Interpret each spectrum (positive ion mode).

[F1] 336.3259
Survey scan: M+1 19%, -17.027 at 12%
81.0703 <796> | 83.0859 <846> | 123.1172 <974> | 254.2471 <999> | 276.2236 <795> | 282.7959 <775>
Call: Ion formula probably C22H42NO+. A better scan would help confirm this. Observed at 146 s. Energy setting: 30.

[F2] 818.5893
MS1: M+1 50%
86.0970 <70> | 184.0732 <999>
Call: Fragments: 184.0732 C5H15NO4P+, 86.0970 C5H12N+. Tentatively the lipid PC 36:2;O2 (C44H84NO10P, [M+H]+). Observed at 147 s. Energy setting: 30.

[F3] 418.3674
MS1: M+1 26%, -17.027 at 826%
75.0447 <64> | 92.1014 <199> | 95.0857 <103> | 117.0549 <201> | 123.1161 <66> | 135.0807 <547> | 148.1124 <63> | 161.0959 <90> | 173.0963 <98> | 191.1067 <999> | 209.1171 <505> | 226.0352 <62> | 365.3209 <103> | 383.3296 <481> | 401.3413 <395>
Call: Precursor loses NH3 to 401.3413. Ion formula C27H48NO2+; adduct and structure open. Another ion of the same compound would help confirm this. Observed at 147 s. Energy setting: 30.

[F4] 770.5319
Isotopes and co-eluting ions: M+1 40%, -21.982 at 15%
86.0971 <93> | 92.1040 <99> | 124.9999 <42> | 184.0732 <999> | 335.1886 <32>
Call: Main product ions: 184.0732 C5H15NO4P+, 86.0971 C5H12N+. Tentatively the lipid PC 34:4;O (C42H76NO9P, [M+H]+). Observed at 147 s. Energy setting: 30.

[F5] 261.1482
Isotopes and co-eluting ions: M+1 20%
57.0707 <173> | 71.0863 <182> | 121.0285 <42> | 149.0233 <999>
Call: Main product ions: 149.0233 C8H5O3+, 71.0863 C5H11+, 57.0707 C4H9+. [M+H-H2O]+ of C16H22O4; best candidate, uncertain: MEHP, CCCCC(CC)COC(=O)c1ccccc1C(=O)O. Class: Benzene and substituted derivatives. Observed at 147 s. Energy setting: 30.
Possible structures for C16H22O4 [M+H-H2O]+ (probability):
MEHP, CCCCC(CC)COC(=O)c1ccccc1C(=O)O 65%
Octyl hydrogen phthalate, CCCCCCCCOC(=O)c1ccccc1C(=O)O 9%
none of these 26%

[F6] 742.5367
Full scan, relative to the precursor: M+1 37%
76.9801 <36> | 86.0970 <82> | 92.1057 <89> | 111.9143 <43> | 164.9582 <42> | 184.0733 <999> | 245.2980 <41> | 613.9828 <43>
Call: Assigned ions: 184.0733 C5H15NO4P+, 164.9582 C3H2O6P+, 86.0970 C5H12N+. Ion formula probably C41H77NO8P+. Observed at 147 s. Energy setting: 30.

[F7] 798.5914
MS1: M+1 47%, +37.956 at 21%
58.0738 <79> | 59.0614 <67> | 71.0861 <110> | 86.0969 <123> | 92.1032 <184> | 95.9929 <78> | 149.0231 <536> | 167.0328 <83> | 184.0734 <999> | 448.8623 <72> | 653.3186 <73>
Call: Fragments with one fitting formula: 86.0969 C5H12N+, 71.0861 C5H11+. Formula: undetermined. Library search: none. Observed at 148 s. Energy setting: 30.

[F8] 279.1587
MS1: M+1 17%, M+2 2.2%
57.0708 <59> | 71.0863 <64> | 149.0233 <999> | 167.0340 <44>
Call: Peaks explained: 149.0233 C8H5O3+, 71.0863 C5H11+, 57.0708 C4H9+. [M+H]+ of C16H22O4; best candidate, uncertain: MEHP, CCCCC(CC)COC(=O)c1ccccc1C(=O)O. Class: Benzene and substituted derivatives. Observed at 148 s. Energy setting: 30.
Possible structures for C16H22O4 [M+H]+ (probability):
MEHP, CCCCC(CC)COC(=O)c1ccccc1C(=O)O 58%
Octyl hydrogen phthalate, CCCCCCCCOC(=O)c1ccccc1C(=O)O 4%
none of these 38%

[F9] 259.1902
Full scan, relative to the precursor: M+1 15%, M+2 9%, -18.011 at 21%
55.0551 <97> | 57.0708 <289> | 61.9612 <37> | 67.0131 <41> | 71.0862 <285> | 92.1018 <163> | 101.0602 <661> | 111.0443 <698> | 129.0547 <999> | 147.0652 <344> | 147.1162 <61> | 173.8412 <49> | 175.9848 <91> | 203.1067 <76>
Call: Peaks explained: 147.0652 C6H11O4+, 129.0547 C6H9O3+, 111.0443 C6H7O2+, 101.0602 C5H9O2+. [M+H]+ of C14H26O4; probably Mono(2-ethylhexyl) adipate, CCCCC(CC)COC(=O)CCCCC(=O)O or a near isomer. Class: Fatty Acyls. Observed at 149 s. Energy setting: 30.
Possible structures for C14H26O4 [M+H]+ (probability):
Mono(2-ethylhexyl) adipate, CCCCC(CC)COC(=O)CCCCC(=O)O 40%
Diisobutyl adipate, CC(C)COC(=O)CCCCC(=O)OCC(C)C 4%
none of these 56%

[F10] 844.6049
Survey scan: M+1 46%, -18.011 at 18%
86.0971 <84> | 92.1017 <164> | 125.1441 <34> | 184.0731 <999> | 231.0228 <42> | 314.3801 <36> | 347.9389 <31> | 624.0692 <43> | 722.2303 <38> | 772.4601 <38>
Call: Tentatively the lipid PC 38:3;O2 (C46H86NO10P, [M+H]+). A better scan would help confirm this. Observed at 150 s. Energy setting: 30.

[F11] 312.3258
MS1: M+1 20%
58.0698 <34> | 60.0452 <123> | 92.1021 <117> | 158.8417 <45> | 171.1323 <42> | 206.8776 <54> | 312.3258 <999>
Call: Ion formula C20H42NO+; adduct and structure open. A better scan would help confirm this. Observed at 150 s. Energy setting: 30.

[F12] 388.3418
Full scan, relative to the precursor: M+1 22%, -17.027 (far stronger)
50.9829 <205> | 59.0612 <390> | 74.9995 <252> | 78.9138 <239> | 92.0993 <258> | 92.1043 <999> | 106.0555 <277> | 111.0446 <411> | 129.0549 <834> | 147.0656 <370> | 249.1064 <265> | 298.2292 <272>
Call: Assigned ions: 147.0656 C6H11O4+, 129.0549 C6H9O3+, 111.0446 C6H7O2+. Ion formula probably C22H46NO4+. Some main peaks are unassigned, so the spectrum may be mixed. Observed at 150 s. Energy setting: 30.

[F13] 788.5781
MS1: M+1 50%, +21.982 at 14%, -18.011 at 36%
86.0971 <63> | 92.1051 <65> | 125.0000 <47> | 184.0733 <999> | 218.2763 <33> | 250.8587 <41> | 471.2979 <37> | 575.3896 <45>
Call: C43H83NO9P+; most likely C43H82NO9P as [M+H]+. No structure assigned. A better scan would help confirm this. Observed at 151 s. Energy setting: 30.

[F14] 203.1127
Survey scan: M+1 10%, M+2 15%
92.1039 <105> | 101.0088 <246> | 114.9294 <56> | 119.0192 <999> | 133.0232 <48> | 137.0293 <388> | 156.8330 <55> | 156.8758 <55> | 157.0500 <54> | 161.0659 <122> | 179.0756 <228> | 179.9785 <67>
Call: Likely magnesium adduct ion: MgC8H19O4+. Observed at 151 s. Energy setting: 30.

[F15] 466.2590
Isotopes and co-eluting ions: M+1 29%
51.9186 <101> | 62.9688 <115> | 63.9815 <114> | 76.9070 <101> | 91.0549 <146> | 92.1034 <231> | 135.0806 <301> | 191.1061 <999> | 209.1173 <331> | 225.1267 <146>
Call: Ion formula probably C28H36NO5+. Another ion of the same compound would help confirm this. Observed at 151 s. Energy setting: 30.

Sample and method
Organism: Homo sapiens
Instrument: Thermo Q Exactive Orbitrap
Method: lipidomics, positive mode
Material: cultured CD34+-derived reticulocytes
Extract: MeOH:MeCN:H2O (5:3:2)
Dataset: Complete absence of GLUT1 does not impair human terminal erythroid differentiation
